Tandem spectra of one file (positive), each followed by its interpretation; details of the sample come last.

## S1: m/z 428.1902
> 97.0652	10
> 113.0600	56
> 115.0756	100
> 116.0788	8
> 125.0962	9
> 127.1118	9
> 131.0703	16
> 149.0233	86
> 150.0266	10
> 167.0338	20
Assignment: C20H30NO9+; most likely C20H26O9 as [M+NH4]+. No structure assigned. RT = 3.7 min.
Annotated peaks: 97.0652: C6H9O+ | 113.0600: C6H9O2+ | 115.0756: C6H11O2+ | 127.1118: C8H15O+ | 131.0703: C6H11O3+ | 167.0338: C8H7O4+

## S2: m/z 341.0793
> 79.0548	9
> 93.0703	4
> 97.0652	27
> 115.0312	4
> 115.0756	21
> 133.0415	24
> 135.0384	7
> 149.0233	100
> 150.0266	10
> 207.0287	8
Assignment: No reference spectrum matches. No formula scored well. Small ions: 115.0756 C6H11O2+, 97.0652 C6H9O+, 79.0548 C6H7+. RT = 3.7 min

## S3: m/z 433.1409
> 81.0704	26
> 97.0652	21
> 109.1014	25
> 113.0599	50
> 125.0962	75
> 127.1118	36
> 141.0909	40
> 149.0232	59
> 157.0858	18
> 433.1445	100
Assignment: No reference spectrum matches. Candidate ion formulas, none certain: C22H26O7P+, score 0.78. Under C22H26O7P+: fragment formulas: 157.0858 C8H13O3+, 141.0909 C8H13O2+, 127.1118 C8H15O+, 113.0599 C6H9O2+, 109.1014 C8H13+, 97.0652 C6H9O+, 81.0704 C6H9+. RT = 3.7 min

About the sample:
Source given for the study: Bike
MS platform: Q Exactive
Preparation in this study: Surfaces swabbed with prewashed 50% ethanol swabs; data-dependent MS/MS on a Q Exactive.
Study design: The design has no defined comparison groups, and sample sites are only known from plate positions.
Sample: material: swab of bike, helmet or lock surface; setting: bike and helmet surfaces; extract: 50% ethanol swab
Dataset: Wide MS Course Human Habitat Group 1
